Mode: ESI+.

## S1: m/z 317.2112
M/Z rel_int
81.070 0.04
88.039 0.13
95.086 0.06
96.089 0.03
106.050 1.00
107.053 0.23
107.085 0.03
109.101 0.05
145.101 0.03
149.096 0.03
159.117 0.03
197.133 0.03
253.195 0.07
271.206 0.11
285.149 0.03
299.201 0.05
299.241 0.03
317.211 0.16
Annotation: Likely formula C20H28O3 ([M+H]+, ion C20H29O3+). Much of the strong signal is not assigned to this ion. It comes off at 10.3 min.

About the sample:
Source given for the study: environmental samples
Mass spectrometer: Q Exactive
Extract: solid phase extraction (PPL), methanol
Material: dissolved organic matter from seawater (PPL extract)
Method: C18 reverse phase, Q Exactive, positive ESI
Data set: Lab ETNP 2017 and 2018
MassIVE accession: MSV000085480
